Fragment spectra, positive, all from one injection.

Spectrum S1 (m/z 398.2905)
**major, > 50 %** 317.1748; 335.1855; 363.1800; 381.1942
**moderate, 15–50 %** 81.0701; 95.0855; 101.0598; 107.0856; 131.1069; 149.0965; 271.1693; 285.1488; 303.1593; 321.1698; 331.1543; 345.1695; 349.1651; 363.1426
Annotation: C22H40NO5+; most likely C22H36O5 as [M+NH4]+. No structure assigned. Some main peaks are unassigned, so the spectrum may be mixed. Eluted at 454 s.

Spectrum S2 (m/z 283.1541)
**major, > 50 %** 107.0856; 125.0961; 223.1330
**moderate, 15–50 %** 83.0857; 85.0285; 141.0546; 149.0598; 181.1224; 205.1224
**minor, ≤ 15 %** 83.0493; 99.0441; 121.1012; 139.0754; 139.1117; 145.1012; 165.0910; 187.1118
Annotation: C15H23O5+; most likely C15H22O5 as [M+H]+. No structure assigned. Eluted at 470 s.
Fragment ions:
  83.0857 C6H11+
  85.0285 C4H5O2+
  107.0856 C8H11+
  121.1012 C9H13+
  125.0961 C8H13O+
  139.0754 C8H11O2+
  139.1117 C9H15O+
  141.0546 C7H9O3+
  145.1012 C11H13+
  149.0598 C9H9O2+
  165.0910 C10H13O2+
  181.1224 C11H17O2+
  187.1118 C13H15O+ loss of C2H8O4
  205.1224 C13H17O2+ loss of C2H6O3
  223.1330 C13H19O3+ loss of C2H4O2

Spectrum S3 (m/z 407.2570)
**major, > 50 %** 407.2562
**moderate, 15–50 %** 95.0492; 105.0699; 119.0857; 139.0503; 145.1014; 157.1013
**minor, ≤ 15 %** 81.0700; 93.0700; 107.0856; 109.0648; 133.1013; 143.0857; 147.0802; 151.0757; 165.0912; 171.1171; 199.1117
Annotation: Tentative composition C27H35O3+. This scan alone may not settle the call. Eluted at 478 s.
Fragment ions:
  81.0700 C6H9+
  93.0700 C7H9+
  95.0492 C6H7O+
  105.0699 C8H9+
  107.0856 C8H11+
  109.0648 C7H9O+
  119.0857 C9H11+
  133.1013 C10H13+
  143.0857 C11H11+
  145.1014 C11H13+
  147.0802 C10H11O+
  151.0757 C9H11O2+
  157.1013 C12H13+
  165.0912 C10H13O2+
  171.1171 C13H15+
  199.1117 C14H15O+
  407.2562 precursor

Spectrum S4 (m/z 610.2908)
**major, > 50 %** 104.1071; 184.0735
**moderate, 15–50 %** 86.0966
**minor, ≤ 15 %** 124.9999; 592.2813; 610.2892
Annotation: Formula candidates: C36H40N3O6+, score 0.54. If right, neutral C36H39N3O6, [M+H]+. Under C36H40N3O6+: fragment formulas: 592.2813 C36H38N3O5+, 104.1071 C5H14NO+, 86.0966 C5H12N+. Eluted at 474 s.

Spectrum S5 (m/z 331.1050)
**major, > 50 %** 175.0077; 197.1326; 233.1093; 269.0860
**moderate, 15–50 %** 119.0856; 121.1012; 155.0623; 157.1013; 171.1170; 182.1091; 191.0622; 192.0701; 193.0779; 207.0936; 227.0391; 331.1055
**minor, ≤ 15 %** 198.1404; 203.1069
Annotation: Small ions: 157.1013 C12H13+, 121.1012 C9H13+, 119.0856 C9H11+. Eluted at 475 s.

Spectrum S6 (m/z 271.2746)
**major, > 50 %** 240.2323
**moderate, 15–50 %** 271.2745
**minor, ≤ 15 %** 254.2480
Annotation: Tentatively N-[3-(methylamino)propyl]dodecanamide, CCCCCCCCCCCC(=O)NCCCNC or a related isomer (C16H34N2O, [M+H]+). Eluted at 481 s.
Ranked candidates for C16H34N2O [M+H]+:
  0.67 N-[3-(methylamino)propyl]dodecanamide, CCCCCCCCCCCC(=O)NCCCNC
  0.33 none of these
Fragment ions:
  240.2323 C15H30NO+ loss of CH5N
  254.2480 C16H32NO+ loss of NH3
  271.2745 precursor

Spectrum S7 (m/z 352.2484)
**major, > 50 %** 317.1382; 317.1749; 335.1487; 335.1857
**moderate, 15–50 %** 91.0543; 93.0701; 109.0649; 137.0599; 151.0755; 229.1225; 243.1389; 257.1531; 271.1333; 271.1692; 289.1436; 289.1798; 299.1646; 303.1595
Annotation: C20H34NO4+; most likely C20H30O4 as [M+NH4]+. No structure assigned. Some main peaks are unassigned, so the spectrum may be mixed. Eluted at 465 s.

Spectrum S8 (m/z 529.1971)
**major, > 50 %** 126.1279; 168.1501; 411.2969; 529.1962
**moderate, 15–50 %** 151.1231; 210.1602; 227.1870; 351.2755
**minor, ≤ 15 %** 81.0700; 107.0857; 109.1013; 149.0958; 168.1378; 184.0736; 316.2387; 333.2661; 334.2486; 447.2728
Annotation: Small ions: 168.1501 C9H18N3+, 151.1231 C9H15N2+, 149.0958 C10H13O+, 126.1279 C8H16N+, 109.1013 C8H13+, 107.0857 C8H11+, 81.0700 C6H9+. Eluted at 458 s.

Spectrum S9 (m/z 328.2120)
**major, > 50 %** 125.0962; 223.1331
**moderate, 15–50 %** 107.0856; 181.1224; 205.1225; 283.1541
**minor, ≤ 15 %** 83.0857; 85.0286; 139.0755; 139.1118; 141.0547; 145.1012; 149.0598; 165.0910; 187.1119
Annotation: C17H30NO5+; most likely C17H26O5 as [M+NH4]+. No structure assigned. Eluted at 471 s.
Fragment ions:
  83.0857 C6H11+
  85.0286 C4H5O2+
  107.0856 C8H11+
  125.0962 C8H13O+
  139.0755 C8H11O2+
  139.1118 C9H15O+
  141.0547 C7H9O3+
  145.1012 C11H13+
  149.0598 C9H9O2+
  181.1224 C11H17O2+
  223.1331 C13H19O3+
  283.1541 C15H23O5+ loss of C2H7N

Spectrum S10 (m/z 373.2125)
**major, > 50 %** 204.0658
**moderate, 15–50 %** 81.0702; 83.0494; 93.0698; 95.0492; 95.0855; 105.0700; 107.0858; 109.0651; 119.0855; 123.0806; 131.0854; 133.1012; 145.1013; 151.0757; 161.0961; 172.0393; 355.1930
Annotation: Formula candidates: C21H29N2O4+, score 0.55. If right, neutral C21H28N2O4, [M+H]+. Under C21H29N2O4+: peaks explained: 204.0658 C11H10NO3+, 172.0393 C10H6NO2+, 161.0961 C11H13O+, 151.0757 C9H11O2+, 145.1013 C11H13+, 133.1012 C10H13+, 131.0854 C10H11+, 123.0806 C8H11O+, 119.0855 C9H11+, 109.0651 C7H9O+, 107.0858 C8H11+, 105.0700 C8H9+, 95.0855 C7H11+, 95.0492 C6H7O+, 93.0698 C7H9+, 83.0494 C5H7O+, 81.0702 C6H9+. Eluted at 481 s.

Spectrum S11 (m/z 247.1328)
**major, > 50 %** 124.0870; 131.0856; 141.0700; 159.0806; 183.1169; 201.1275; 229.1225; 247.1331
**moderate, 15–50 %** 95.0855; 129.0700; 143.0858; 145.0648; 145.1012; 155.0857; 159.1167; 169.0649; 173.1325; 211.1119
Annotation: The ion is C15H19O3+. Eluted at 485 s.
Fragment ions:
  95.0855 C7H11+
  129.0700 C10H9+
  131.0856 C10H11+
  141.0700 C11H9+
  143.0858 C11H11+
  145.0648 C10H9O+
  145.1012 C11H13+
  155.0857 C12H11+ loss of C3H8O3
  159.0806 C11H11O+ loss of C4H8O2
  159.1167 C12H15+ loss of C3H4O3
  169.0649 C12H9O+ loss of C3H10O2
  173.1325 C13H17+ loss of C2H2O3
  183.1169 C14H15+ loss of CH2O2 + H2O
  201.1275 C14H17O+ loss of CH2O2
  211.1119 C15H15O+ loss of 2 H2O
  229.1225 C15H17O2+ loss of H2O
  247.1331 precursor

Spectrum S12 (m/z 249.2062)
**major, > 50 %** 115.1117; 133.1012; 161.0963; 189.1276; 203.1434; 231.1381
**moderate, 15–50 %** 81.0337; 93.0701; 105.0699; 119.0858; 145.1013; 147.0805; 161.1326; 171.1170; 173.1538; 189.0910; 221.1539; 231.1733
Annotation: The ion is C13H29O4+. This scan alone may not settle the call. Some main peaks are unassigned, so the spectrum may be mixed. Eluted at 480 s.

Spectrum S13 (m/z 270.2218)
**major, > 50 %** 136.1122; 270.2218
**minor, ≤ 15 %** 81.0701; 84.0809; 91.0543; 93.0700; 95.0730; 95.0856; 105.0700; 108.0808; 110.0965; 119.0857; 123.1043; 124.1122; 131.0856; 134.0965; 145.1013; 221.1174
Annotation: C19H28N+; most likely C19H27N as [M+H]+. No structure assigned. Eluted at 470 s.
Fragment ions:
  84.0809 C5H10N+
  91.0543 C7H7+
  93.0700 C7H9+
  95.0856 C7H11+
  105.0700 C8H9+
  119.0857 C9H11+
  124.1122 C8H14N+
  131.0856 C10H11+
  134.0965 C9H12N+
  136.1122 C9H14N+
  145.1013 C11H13+
  270.2218 precursor

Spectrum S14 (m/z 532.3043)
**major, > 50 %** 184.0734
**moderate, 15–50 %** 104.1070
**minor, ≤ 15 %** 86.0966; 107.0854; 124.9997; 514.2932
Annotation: Probably PC 18:3, C26H46NO8P, as [M+H]+. Eluted at 459 s.
Fragment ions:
  86.0966 C5H12N+
  104.1070 C5H14NO+
  124.9997 C2H6O4P+
  184.0734 C5H15NO4P+
  514.2932 C26H45NO7P+ loss of H2O

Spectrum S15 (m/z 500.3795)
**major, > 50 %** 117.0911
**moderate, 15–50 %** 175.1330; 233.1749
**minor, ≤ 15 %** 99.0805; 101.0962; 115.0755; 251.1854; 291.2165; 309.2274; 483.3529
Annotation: Likely PPG (8), CC(O)COC(C)COC(C)COC(C)COC(C)COC(C)COC(C)COC(C)CO (C24H50O9, [M+NH4]+). Likely class: Organooxygen compounds. Eluted at 453 s.
Ranked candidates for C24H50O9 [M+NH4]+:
  0.77 PPG (8), CC(O)COC(C)COC(C)COC(C)COC(C)COC(C)COC(C)COC(C)CO
  0.05 OCCCOCCCOCCCOCCCOCCCOCCCOCCCOCCCO
  0.04 CC(O)COC(C)COC(C)COC(C)COCC(C)OCC(C)OCC(C)OCC(C)O
  0.14 none of these
Fragment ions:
  99.0805 C6H11O+
  115.0755 C6H11O2+
  117.0911 C6H13O2+
  175.1330 C9H19O3+
  233.1749 C12H25O4+
  483.3529 C24H51O9+ loss of NH3

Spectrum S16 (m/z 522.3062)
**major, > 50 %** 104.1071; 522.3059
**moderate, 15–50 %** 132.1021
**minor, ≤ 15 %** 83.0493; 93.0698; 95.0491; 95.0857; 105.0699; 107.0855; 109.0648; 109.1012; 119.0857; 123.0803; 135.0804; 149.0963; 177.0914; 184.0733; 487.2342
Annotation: Formula candidates: C28H44NO8+, score 0.80. Under C28H44NO8+: assigned ions: 177.0914 C11H13O2+, 149.0963 C10H13O+, 135.0804 C9H11O+, 123.0803 C8H11O+, 119.0857 C9H11+, 109.1012 C8H13+, 109.0648 C7H9O+, 107.0855 C8H11+, 105.0699 C8H9+, 95.0857 C7H11+, 95.0491 C6H7O+, 93.0698 C7H9+, 83.0493 C5H7O+. Eluted at 474 s.

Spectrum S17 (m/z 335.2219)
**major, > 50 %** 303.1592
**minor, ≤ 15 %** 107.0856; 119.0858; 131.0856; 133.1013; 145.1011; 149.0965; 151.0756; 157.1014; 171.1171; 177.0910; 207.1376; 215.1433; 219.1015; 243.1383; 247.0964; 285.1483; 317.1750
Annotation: C20H31O4+; most likely C20H30O4 as [M+H]+. No structure assigned. Some main peaks are unassigned, so the spectrum may be mixed. Eluted at 452 s.

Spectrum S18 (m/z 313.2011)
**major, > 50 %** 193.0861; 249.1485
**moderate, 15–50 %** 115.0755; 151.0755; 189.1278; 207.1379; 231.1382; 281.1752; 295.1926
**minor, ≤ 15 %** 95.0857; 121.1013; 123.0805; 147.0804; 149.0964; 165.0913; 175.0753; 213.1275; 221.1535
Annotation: C17H29O5+; most likely C17H28O5 as [M+H]+. No structure assigned. Eluted at 452 s.
Ranked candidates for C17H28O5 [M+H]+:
  0.11 Arteether, CCOC1OC2OC3(C)CCC4C(C)CCC(C1C)C24OO3
  0.10 methyl 9-(2-methoxy-3,4-dimethyl-5-oxofuran-2-yl)nonanoate, COC(=O)CCCCCCCCC1(OC)OC(=O)C(C)=C1C
  0.79 none of these
Fragment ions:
  95.0857 C7H11+
  115.0755 C6H11O2+
  121.1013 C9H13+
  123.0805 C8H11O+
  147.0804 C10H11O+
  149.0964 C10H13O+
  151.0755 C9H11O2+
  165.0913 C10H13O2+
  207.1379 C13H19O2+
  213.1275 C15H17O+
  221.1535 C14H21O2+ loss of C3H8O3
  231.1382 C15H19O2+ loss of C2H10O3
  249.1485 C15H21O3+ loss of C2H8O2
  281.1752 C16H25O4+ loss of CH4O

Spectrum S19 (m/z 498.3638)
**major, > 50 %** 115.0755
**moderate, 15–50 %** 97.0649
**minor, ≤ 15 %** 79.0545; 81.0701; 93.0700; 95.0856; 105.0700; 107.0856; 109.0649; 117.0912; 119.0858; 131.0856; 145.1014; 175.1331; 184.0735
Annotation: C24H52NO9+; most likely C24H48O9 as [M+NH4]+. No structure assigned. Eluted at 479 s.
Fragment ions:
  93.0700 C7H9+
  95.0856 C7H11+
  97.0649 C6H9O+
  115.0755 C6H11O2+
  117.0912 C6H13O2+
  175.1331 C9H19O3+

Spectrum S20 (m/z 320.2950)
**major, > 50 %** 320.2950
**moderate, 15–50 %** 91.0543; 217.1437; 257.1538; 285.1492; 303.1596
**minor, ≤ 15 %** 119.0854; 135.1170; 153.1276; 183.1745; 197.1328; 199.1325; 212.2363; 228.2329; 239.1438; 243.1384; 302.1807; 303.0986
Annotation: The ion is C21H38NO+. This scan alone may not settle the call. Eluted at 475 s.

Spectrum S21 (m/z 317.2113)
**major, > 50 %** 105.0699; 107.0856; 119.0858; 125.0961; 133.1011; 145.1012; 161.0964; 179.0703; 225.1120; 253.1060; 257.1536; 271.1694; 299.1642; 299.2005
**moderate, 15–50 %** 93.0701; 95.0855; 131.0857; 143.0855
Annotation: The ion is C20H29O3+. Eluted at 482 s.
Fragment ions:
  93.0701 C7H9+
  95.0855 C7H11+
  105.0699 C8H9+
  107.0856 C8H11+
  119.0858 C9H11+
  125.0961 C8H13O+
  131.0857 C10H11+
  133.1011 C10H13+
  143.0855 C11H11+
  145.1012 C11H13+
  161.0964 C11H13O+
  179.0703 C10H11O3+
  257.1536 C17H21O2+ loss of C3H8O
  271.1694 C18H23O2+ loss of C2H6O
  299.2005 C20H27O2+ loss of H2O

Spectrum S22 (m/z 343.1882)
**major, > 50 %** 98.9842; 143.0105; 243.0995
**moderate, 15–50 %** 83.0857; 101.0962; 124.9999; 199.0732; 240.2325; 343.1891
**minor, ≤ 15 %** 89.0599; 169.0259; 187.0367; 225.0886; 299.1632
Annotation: [M+H]+ of C14H31O7P; best candidate, uncertain: bis(2-butoxyethyl) 2-hydroxyethyl phosphate, CCCCOCCOP(=O)(OCCO)OCCOCCCC. Likely class: Organic phosphoric acids and derivatives. Eluted at 483 s.
Ranked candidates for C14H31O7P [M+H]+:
  0.63 bis(2-butoxyethyl) 2-hydroxyethyl phosphate, CCCCOCCOP(=O)(OCCO)OCCOCCCC
  0.05 CCCCOCCOCCOP(=O)(O)OCCOCCCC (in silico)
  0.32 none of these
Fragment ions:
  83.0857 C6H11+
  89.0599 C4H9O2+
  98.9842 H4O4P+
  101.0962 C6H13O+
  124.9999 C2H6O4P+
  143.0105 C2H8O5P+
  169.0259 C4H10O5P+
  187.0367 C4H12O6P+
  199.0732 C6H16O5P+
  243.0995 C8H20O6P+
  343.1891 precursor

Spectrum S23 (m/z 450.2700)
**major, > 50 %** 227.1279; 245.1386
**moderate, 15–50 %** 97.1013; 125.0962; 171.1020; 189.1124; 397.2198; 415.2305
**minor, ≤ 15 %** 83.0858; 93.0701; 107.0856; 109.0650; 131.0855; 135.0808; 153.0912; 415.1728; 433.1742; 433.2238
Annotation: Tentative composition C21H40NO9+. Eluted at 463 s.
Fragment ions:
  83.0858 C6H11+
  93.0701 C7H9+
  97.1013 C7H13+
  107.0856 C8H11+
  109.0650 C7H9O+
  125.0962 C8H13O+
  131.0855 C10H11+
  135.0808 C9H11O+
  153.0912 C9H13O2+
  171.1020 C9H15O3+
  189.1124 C9H17O4+
  227.1279 C12H19O4+
  245.1386 C12H21O5+

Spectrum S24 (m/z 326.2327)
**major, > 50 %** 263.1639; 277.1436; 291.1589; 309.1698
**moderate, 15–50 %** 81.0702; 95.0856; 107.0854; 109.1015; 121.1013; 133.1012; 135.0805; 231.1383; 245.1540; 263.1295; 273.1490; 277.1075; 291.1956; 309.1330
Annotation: C18H32NO4+; most likely C18H28O4 as [M+NH4]+. No structure assigned. Eluted at 460 s.
Fragment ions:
  81.0702 C6H9+
  95.0856 C7H11+
  107.0854 C8H11+
  109.1015 C8H13+
  121.1013 C9H13+
  133.1012 C10H13+
  135.0805 C9H11O+
  231.1383 C15H19O2+ loss of C3H13NO2
  245.1540 C16H21O2+ loss of C2H11NO2
  263.1639 C16H23O3+ loss of C2H9NO
  291.1956 C18H27O3+ loss of H2O + NH3

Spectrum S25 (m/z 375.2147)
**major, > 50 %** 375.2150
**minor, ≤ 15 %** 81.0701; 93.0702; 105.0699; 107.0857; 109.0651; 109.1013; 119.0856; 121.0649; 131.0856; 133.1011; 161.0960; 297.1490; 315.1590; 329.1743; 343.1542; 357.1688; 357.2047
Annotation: C20H32NaO5+; most likely C20H32O5 as [M+Na]+. No structure assigned. Eluted at 459 s.
Fragment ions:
  81.0701 C6H9+
  93.0702 C7H9+
  105.0699 C8H9+
  107.0857 C8H11+
  109.0651 C7H9O+
  109.1013 C8H13+
  119.0856 C9H11+
  121.0649 C8H9O+
  131.0856 C10H11+
  133.1011 C10H13+
  161.0960 C11H13O+
  357.2047 C20H30NaO4+ loss of H2O
  375.2150 precursor

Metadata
Source given for the study: Ocean Environmental Samples
Acquired on: Q Exactive
Method: Q Exactive
Title: 220420 EcoHABMBARI0421 EnvMetabOrbi
Repository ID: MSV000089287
